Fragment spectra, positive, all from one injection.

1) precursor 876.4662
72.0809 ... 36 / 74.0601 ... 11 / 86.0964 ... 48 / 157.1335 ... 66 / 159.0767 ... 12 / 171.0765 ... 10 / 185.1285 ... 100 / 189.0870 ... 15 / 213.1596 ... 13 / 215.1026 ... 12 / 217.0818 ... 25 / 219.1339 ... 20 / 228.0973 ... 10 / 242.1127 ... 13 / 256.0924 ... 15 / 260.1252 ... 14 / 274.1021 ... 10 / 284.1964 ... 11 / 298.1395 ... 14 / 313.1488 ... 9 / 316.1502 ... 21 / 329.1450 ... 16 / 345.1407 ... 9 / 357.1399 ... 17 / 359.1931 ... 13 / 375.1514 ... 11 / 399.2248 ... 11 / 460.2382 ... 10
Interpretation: By mass alone: 171.0765 C7H11N2O3+, 159.0767 C6H11N2O3+, 157.1335 C8H17N2O+, 86.0964 C5H12N+, 74.0601 C3H8NO+, 72.0809 C4H10N+. Often a marker: 86.0964 (leucine or isoleucine immonium); isomers are possible. tR 3.2 min.

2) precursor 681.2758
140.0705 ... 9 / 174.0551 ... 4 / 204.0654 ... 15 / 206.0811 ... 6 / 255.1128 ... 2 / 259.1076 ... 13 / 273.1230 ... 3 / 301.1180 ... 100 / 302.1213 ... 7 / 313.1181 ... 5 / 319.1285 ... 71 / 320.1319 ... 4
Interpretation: By mass alone: 140.0705 C7H10NO2+. Candidate ion formulas, none certain: C34H41N4O11+, score 0.09. tR 3.2 min.

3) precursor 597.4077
70.0653 ... 19 C4H8N+ / 86.0965 ... 17 C5H12N+ / 113.0711 ... 3 / 115.0866 ... 3 / 183.1488 ... 2 / 185.1049 ... 3 / 211.1443 ... 7 C11H19N2O2+ / 215.1390 ... 71 C10H19N2O3+ / 216.1426 ... 3 / 225.1706 ... 4 / 228.1704 ... 3 / 229.1546 ... 6 C11H21N2O3+ / 253.1657 ... 100 C12H21N4O2+ / 254.1703 ... 4 / 270.1923 ... 60 C12H24N5O2+ / 271.1972 ... 3 / 326.2070 ... 4 C16H28N3O4+ / 328.2227 ... 5 C16H30N3O4+ / 338.2539 ... 3 / 341.2544 ... 2 / 349.2222 ... 2 / 355.2813 ... 12 C17H35N6O2+ / 366.2499 ... 8 C18H32N5O3+ / 383.2763 ... 13 C18H35N6O3+ / 484.3237 ... 2 / 498.3394 ... 23 C23H44N7O5+ / 499.3408 ... 3 / 597.4078 ... 58 precursor
Interpretation: Best ion formula, uncertain: C28H53N8O6+. tR 3.3 min.
Ranked candidates for C28H52N8O6 [M+H]+: CCC(C)C(NC(=O)C(CC(C)C)NC(=O)C(N)CCCNC(=N)N)C(=O)N1CCCC1C(=O)NC(C(=O)O)C(C)C (in silico): 0.05 | CC(C)CC(N)C(=O)NC(CCCNC(=N)N)C(=O)NC(CC(C)C)C(=O)N1CCCC1C(=O)NC(C(=O)O)C(C)C (in silico): 0.04 | CCC(C)C(NC(=O)C1CCCN1C(=O)C(N)C(C)C)C(=O)NC(CC(C)C)C(=O)NC(CCCN=C(N)N)C(=O)O: 0.04 | something else: 0.87

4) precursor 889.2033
175.0388 ... 3 / 207.0650 ... 13 C11H11O4+ / 290.0781 ... 16 C15H14O6+• / 331.0808 ... 100 C17H15O7+ / 332.0842 ... 5
Interpretation: Tentatively Tricin 7-[sinapoyl-(->2)-glucuronyl-(1->2)-glucuronide], COc1cc(C=CC(=O)OC2C(OC3C(Oc4cc(O)c5c(=O)cc(-c6cc(OC)c(O)c(OC)c6)oc5c4)OC(C(=O)O)C(O)C3O)OC(C(=O)O)C(O)C2O)cc(OC)c1O or a related isomer (C40H40O23, [M+H]+). tR 3.6 min.
Ranked candidates for C40H40O23 [M+H]+: Tricin 7-[sinapoyl-(->2)-glucuronyl-(1->2)-glucuronide], COc1cc(C=CC(=O)OC2C(OC3C(Oc4cc(O)c5c(=O)cc(-c6cc(OC)c(O)c(OC)c6)oc5c4)OC(C(=O)O)C(O)C3O)OC(C(=O)O)C(O)C2O)cc(OC)c1O: 0.63 | something else: 0.37

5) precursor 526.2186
70.0655 ... 4 C4H8N+ / 86.0966 ... 4 / 140.0706 ... 8 C7H10NO2+ / 174.0547 ... 3 / 204.0658 ... 5 C11H10NO3+ / 206.0813 ... 3 / 261.1233 ... 2 / 278.0656 ... 3 / 293.0923 ... 3 / 295.1071 ... 5 C17H15N2O3+ / 297.1232 ... 3 / 307.1072 ... 2 / 309.1217 ... 7 / 313.1183 ... 16 C17H17N2O4+ / 325.1181 ... 27 C18H17N2O4+ / 326.1227 ... 3 / 335.1008 ... 13 C16H17NO7+• / 353.1129 ... 100 C19H17N2O5+ / 354.1183 ... 8 / 355.1284 ... 4 / 385.1397 ... 8 C20H21N2O6+ / 494.1922 ... 4 C26H28N3O7+
Interpretation: Best ion formula, uncertain: C27H32N3O8+. tR 3.7 min.

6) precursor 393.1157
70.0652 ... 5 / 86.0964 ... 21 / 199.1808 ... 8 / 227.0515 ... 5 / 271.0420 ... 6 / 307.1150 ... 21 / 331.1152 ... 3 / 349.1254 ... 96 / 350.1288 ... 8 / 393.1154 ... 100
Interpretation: Neutral losses: CO2 to 349.1254, C3H2O3 to 307.1150. By mass alone: 86.0964 C5H12N+. Often a marker: 86.0964 (leucine or isoleucine immonium); isomers are possible. tR 3.7 min.

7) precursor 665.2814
70.0652 ... 3 / 72.0808 ... 6 C4H10N+ / 86.0964 ... 7 C5H12N+ / 124.0758 ... 8 C7H10NO+ / 174.0553 ... 2 / 199.1802 ... 4 C11H23N2O+ / 204.0654 ... 11 C11H10NO3+ / 206.0813 ... 6 C11H12NO3+ / 255.1130 ... 3 / 259.1077 ... 15 C14H15N2O3+ / 269.1284 ... 2 / 273.1238 ... 3 / 283.1078 ... 3 / 297.1232 ... 4 / 301.1180 ... 100 C16H17N2O4+ / 302.1224 ... 6 / 319.1285 ... 61 C16H19N2O5+ / 320.1310 ... 4 / 505.1822 ... 2
Interpretation: Best ion formula, uncertain: C34H41N4O10+. This scan alone may not settle the call. tR 3.8 min.

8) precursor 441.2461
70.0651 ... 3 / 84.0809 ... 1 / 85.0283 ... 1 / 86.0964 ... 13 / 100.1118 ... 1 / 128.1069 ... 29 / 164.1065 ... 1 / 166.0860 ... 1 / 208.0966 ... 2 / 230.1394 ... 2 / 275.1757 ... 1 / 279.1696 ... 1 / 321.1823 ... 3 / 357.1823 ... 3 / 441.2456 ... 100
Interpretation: By mass alone: 128.1069 C7H14NO+, 86.0964 C5H12N+, 70.0651 C4H8N+. Often a marker: 86.0964 (leucine or isoleucine immonium); isomers are possible. tR 3.8 min.

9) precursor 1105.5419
85.0284 ... 100 C4H5O2+ / 95.0855 ... 37 C7H11+ / 97.0284 ... 26 C5H5O2+ / 109.1012 ... 42 C8H13+ / 111.0441 ... 19 C6H7O2+ / 121.1011 ... 19 C9H13+ / 129.0546 ... 38 C6H9O3+ / 141.0182 ... 82 C6H5O4+ / 147.1168 ... 22 C11H15+ / 149.1325 ... 43 C11H17+ / 159.1168 ... 20 C12H15+ / 161.1325 ... 30 C12H17+ / 163.1480 ... 22 C12H19+ / 175.1482 ... 25 C13H19+ / 177.1637 ... 29 C13H21+ / 187.1479 ... 27 C14H19+ / 189.1637 ... 34 C14H21+ / 201.1637 ... 44 C15H21+ / 203.1794 ... 51 C15H23+ / 205.1590 ... 19 C14H21O+ / 215.1794 ... 22 C16H23+ / 217.1947 ... 21 C16H25+ / 233.1537 ... 35 C15H21O2+ / 247.1693 ... 25 C16H23O2+ / 407.3310 ... 35 C29H43O+ / 435.3257 ... 50 C30H43O2+ / 441.3361 ... 19 C29H45O3+ / 453.3361 ... 94 C30H45O3+
Interpretation: Tentatively CC1OC(OC2C(OC3C(OC4CCC5(C)C(CCC6(C)C5CC=C5C7CC(C)(C(=O)OC8OC(CO)C(O)C(O)C8O)CC(O)C7(C)CCC56C)C4(C)CO)OC(C(=O)O)C(O)C3O)OCC(O)C2O)C(O)C(O)C1O or a related isomer (C53H84O24, [M+H]+). tR 3.8 min.

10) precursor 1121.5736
83.0491 ... 15 C5H7O+ / 85.0284 ... 100 C4H5O2+ / 95.0856 ... 25 C7H11+ / 109.1012 ... 22 C8H13+ / 111.0441 ... 21 C6H7O2+ / 129.0546 ... 38 C6H9O3+ / 133.1011 ... 22 C10H13+ / 135.1169 ... 16 C10H15+ / 141.0182 ... 46 C6H5O4+ / 147.0653 ... 15 C6H11O4+ / 147.1169 ... 17 C11H15+ / 149.1326 ... 26 C11H17+ / 161.1324 ... 20 C12H17+ / 175.1482 ... 15 C13H19+ / 177.1637 ... 28 C13H21+ / 187.1481 ... 14 C14H19+ / 189.1638 ... 31 C14H21+ / 201.1635 ... 22 C15H21+ / 203.1794 ... 26 C15H23+ / 207.1741 ... 14 C14H23O+ / 231.1743 ... 21 C16H23O+ / 249.1846 ... 16 C16H25O2+ / 271.0599 ... 54 C15H11O5+ / 379.3000 ... 15 C27H39O+ / 419.3302 ... 24 C30H43O+ / 425.3404 ... 28 C29H45O2+ / 437.3410 ... 58 C30H45O2+ / 455.3513 ... 30 C30H47O3+
Interpretation: Tentatively CC1OC(OC2C(OC3C(OC4CCC5(C)C(CCC6(C)C5CC=C5C7CC(C)(CO)C(OC8OC(C)C(O)C(O)C8O)C(O)C7(C)CCC56C)C4(C)CO)OC(C(=O)O)C(O)C3O)OC(CO)C(O)C2O)C(O)C(O)C1O or a related isomer (C54H88O24, [M+H]+). tR 3.9 min.
Ranked candidates for C54H88O24 [M+H]+: CC1OC(OC2C(OC3C(OC4CCC5(C)C(CCC6(C)C5CC=C5C7CC(C)(CO)C(OC8OC(C)C(O)C(O)C8O)C(O)C7(C)CCC56C)C4(C)CO)OC(C(=O)O)C(O)C3O)OC(CO)C(O)C2O)C(O)C(O)C1O: 0.07 | CC1OC(OC2C(OC3C(OC4CCC5(C)C(CCC6(C)C5CC=C5C7CC(C)(COC8OC(CO)C(O)C(O)C8O)CC(O)C7(C)CCC56C)C4(C)CO)OC(C(=O)O)C(O)C3O)OC(CO)C(O)C2O)C(O)C(O)C1O: 0.04 | something else: 0.89

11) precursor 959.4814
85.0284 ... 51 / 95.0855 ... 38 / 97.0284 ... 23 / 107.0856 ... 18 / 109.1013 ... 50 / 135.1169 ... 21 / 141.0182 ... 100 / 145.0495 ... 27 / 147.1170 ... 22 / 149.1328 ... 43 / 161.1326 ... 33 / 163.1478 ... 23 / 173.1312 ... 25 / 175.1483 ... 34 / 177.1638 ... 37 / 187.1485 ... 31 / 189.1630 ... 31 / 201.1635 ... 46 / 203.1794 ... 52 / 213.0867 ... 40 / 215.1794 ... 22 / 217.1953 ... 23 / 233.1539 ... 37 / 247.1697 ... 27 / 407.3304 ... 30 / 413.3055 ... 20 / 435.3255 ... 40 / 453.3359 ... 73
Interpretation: By mass alone: 163.1478 C12H19+, 161.1326 C12H17+, 149.1328 C11H17+, 147.1170 C11H15+, 145.0495 C6H9O4+, 141.0182 C6H5O4+, 135.1169 C10H15+, 109.1013 C8H13+, 107.0856 C8H11+, 97.0284 C5H5O2+, 95.0855 C7H11+, 85.0284 C4H5O2+. tR 3.9 min.

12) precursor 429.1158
70.0652 ... 2 / 86.0963 ... 2 / 91.0544 ... 1 C7H7+ / 159.0052 ... 1 / 176.0079 ... 2 / 185.0420 ... 27 C6H10NaO5+ / 201.0544 ... 1 / 232.0706 ... 7 C11H13NaO4+• / 266.0550 ... 8 C14H11NaO4+• / 267.0625 ... 22 C14H12NaO4+ / 268.0658 ... 1 / 270.1593 ... 1 / 294.0719 ... 1 / 429.1149 ... 100 precursor
Interpretation: Tentatively trichocarpin, O=C(OCc1ccccc1)c1cc(O)ccc1OC1OC(CO)C(O)C(O)C1O or a related isomer (C20H22O9, [M+Na]+). tR 3.9 min.
Ranked candidates for C20H22O9 [M+Na]+: trichocarpin, O=C(OCc1ccccc1)c1cc(O)ccc1OC1OC(CO)C(O)C(O)C1O: 0.58 | O=C(OCc1ccccc1)c1c(O)cccc1OC1OC(CO)C(O)C(O)C1O: 0.06 | something else: 0.36

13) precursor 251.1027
60.0447 ... 11 C2H6NO+ / 88.0393 ... 6 C3H6NO2+ / 94.0651 ... 37 C6H8N+ / 95.0491 ... 3 / 102.0549 ... 100 C4H8NO2+ / 113.0233 ... 25 C5H5O3+ / 120.0443 ... 3 / 130.0498 ... 41 C5H8NO3+ / 136.0757 ... 13 C8H10NO+ / 146.0600 ... 35 C9H8NO+ / 153.0699 ... 4 / 158.0448 ... 4 / 163.0863 ... 3 / 164.0708 ... 7 C9H10NO2+ / 174.0549 ... 30 C10H8NO2+ / 206.0811 ... 13 C11H12NO3+ / 233.0361 ... 2
Interpretation: Tentatively methyl 4-(2-aminophenyl)-2-formamido-4-oxobutanoate, COC(=O)C(CC(=O)c1ccccc1N)NC=O or a related isomer (C12H14N2O4, [M+H]+). tR 3.9 min.
Ranked candidates for C12H14N2O4 [M+H]+: methyl 4-(2-aminophenyl)-2-formamido-4-oxobutanoate, COC(=O)C(CC(=O)c1ccccc1N)NC=O: 0.34 | something else: 0.66

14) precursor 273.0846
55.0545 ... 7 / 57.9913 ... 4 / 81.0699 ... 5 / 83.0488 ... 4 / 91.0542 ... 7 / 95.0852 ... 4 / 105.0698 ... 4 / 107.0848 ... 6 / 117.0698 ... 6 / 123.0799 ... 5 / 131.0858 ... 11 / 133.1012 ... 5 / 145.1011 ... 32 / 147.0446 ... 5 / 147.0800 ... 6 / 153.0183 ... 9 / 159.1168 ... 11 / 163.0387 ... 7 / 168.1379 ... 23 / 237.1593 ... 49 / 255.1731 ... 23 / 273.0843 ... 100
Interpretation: Best ion formula, uncertain: C12H14N2NaO4+. Another ion of the same compound would help confirm this. tR 3.9 min.

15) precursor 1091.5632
85.0284 ... 100 C4H5O2+ / 95.0856 ... 29 C7H11+ / 97.0284 ... 24 C5H5O2+ / 109.1012 ... 32 C8H13+ / 111.0441 ... 19 C6H7O2+ / 121.1011 ... 22 C9H13+ / 129.0546 ... 36 C6H9O3+ / 133.1013 ... 20 C10H13+ / 135.1167 ... 24 C10H15+ / 141.0182 ... 94 C6H5O4+ / 147.0651 ... 18 C6H11O4+ / 147.1167 ... 20 C11H15+ / 149.1325 ... 37 C11H17+ / 161.1326 ... 21 C12H17+ / 175.1481 ... 26 C13H19+ / 177.1638 ... 32 C13H21+ / 189.1638 ... 37 C14H21+ / 191.1794 ... 20 C14H23+ / 201.1636 ... 32 C15H21+ / 203.1793 ... 46 C15H23+ / 205.1587 ... 20 C14H21O+ / 215.1795 ... 28 C16H23+ / 219.1743 ... 33 C15H23O+ / 381.3143 ... 19 C27H41O+ / 411.3619 ... 36 C29H47O+ / 421.3461 ... 98 C30H45O+ / 439.3569 ... 84 C30H47O2+ / 457.3670 ... 46 C30H49O3+
Interpretation: Tentatively CC1OC(OC2C(OC3C(OC4CCC5(C)C(CCC6(C)C5CC=C5C7CC(C)(C)C(OC8OCC(O)C(O)C8O)C(O)C7(C)CCC56C)C4(C)CO)OC(C(=O)O)C(O)C3O)OC(CO)C(O)C2O)C(O)C(O)C1O or a related isomer (C53H86O23, [M+H]+). tR 3.9 min.
Ranked candidates for C53H86O23 [M+H]+: Kudzusaponin SA3, CC1OC(OC2C(OC3C(OC4CCC5(C)C(CCC6(C)C5CC=C5C7CC(C)(C)C(O)C(OC8OCC(O)C(O)C8O)C7(C)CCC56C)C4(C)CO)OC(C(=O)O)C(O)C3O)OC(CO)C(O)C2O)C(O)C(O)C1O: 0.15 | CC1OC(OC2C(OC3C(OC4CCC5(C)C(CCC6(C)C5CC=C5C7CC(C)(C)C(OC8OCC(O)C(O)C8O)C(O)C7(C)CCC56C)C4(C)CO)OC(C(=O)O)C(O)C3O)OC(CO)C(O)C2O)C(O)C(O)C1O: 0.03 | something else: 0.82

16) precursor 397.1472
70.0651 ... 3 / 86.0965 ... 3 / 127.0002 ... 10 C3H4NaO4+ / 137.0593 ... 4 / 187.0370 ... 6 C9H8NaO3+ / 201.0523 ... 8 C10H10NaO3+ / 202.0599 ... 100 C10H11NaO3+• / 203.0642 ... 3 / 218.0549 ... 6 / 231.1357 ... 3 / 249.1462 ... 31 C13H22NaO3+ / 273.1116 ... 2 / 293.1359 ... 92 C14H22NaO5+ / 294.1393 ... 9 / 311.1467 ... 21 C14H24NaO6+ / 335.1455 ... 7 C16H24NaO6+ / 353.1562 ... 26 C16H26NaO7+ / 379.2449 ... 3 / 397.1462 ... 69 precursor
Interpretation: Best ion formula, uncertain: C17H26NaO9+. tR 3.9 min.

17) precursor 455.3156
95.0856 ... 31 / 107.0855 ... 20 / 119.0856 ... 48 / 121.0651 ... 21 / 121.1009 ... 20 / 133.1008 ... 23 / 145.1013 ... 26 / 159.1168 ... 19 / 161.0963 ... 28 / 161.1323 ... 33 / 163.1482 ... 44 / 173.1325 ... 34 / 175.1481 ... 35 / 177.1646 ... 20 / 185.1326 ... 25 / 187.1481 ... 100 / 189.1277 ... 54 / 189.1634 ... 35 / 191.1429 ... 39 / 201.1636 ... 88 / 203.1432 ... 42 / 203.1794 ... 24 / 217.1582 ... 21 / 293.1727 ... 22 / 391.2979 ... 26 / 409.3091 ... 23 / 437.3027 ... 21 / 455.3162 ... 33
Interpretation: Neutral losses: CH2O2 to 409.3091. By mass alone: 173.1325 C13H17+, 163.1482 C12H19+, 161.1323 C12H17+, 159.1168 C12H15+, 145.1013 C11H13+, 133.1008 C10H13+, 121.1009 C9H13+, 121.0651 C8H9O+, 119.0856 C9H11+, 107.0855 C8H11+, 95.0856 C7H11+. tR 3.9 min.

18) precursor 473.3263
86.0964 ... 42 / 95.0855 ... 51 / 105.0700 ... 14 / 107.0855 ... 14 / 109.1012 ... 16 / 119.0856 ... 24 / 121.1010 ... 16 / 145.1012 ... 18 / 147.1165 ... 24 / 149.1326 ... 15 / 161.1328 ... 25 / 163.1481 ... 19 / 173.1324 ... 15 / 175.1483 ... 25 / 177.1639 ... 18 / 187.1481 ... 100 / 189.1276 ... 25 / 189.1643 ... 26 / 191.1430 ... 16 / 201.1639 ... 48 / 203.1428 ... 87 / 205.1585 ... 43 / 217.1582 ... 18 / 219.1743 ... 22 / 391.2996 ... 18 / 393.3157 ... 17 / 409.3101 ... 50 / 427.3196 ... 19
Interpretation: Neutral losses: CH2O2 to 427.3196, CH2O2 + H2O to 409.3101. By mass alone: 173.1324 C13H17+, 163.1481 C12H19+, 161.1328 C12H17+, 149.1326 C11H17+, 147.1165 C11H15+, 145.1012 C11H13+, 121.1010 C9H13+, 119.0856 C9H11+, 109.1012 C8H13+, 107.0855 C8H11+, 105.0700 C8H9+, 95.0855 C7H11+, 86.0964 C5H12N+. Often a marker: 86.0964 (leucine or isoleucine immonium); isomers are possible. tR 3.9 min.

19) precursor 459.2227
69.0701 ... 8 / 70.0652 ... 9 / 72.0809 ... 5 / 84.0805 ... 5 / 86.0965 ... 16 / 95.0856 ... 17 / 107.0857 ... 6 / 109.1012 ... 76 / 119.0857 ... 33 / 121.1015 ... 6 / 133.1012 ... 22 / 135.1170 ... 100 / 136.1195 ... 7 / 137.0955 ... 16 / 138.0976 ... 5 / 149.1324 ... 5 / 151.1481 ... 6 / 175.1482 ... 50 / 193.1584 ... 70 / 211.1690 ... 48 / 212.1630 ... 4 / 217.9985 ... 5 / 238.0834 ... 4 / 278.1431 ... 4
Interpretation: Neutral losses: C12H20O10 to 135.1170. By mass alone: 151.1481 C11H19+, 135.1170 C10H15+, 133.1012 C10H13+, 121.1015 C9H13+, 119.0857 C9H11+, 109.1012 C8H13+, 107.0857 C8H11+, 95.0856 C7H11+, 86.0965 C5H12N+, 70.0652 C4H8N+, 69.0701 C5H9+. Often a marker: 86.0965 (leucine or isoleucine immonium); isomers are possible. tR 4.0 min.

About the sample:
Source given for the study: Mammalia
Acquired on: Q Exactive
Sample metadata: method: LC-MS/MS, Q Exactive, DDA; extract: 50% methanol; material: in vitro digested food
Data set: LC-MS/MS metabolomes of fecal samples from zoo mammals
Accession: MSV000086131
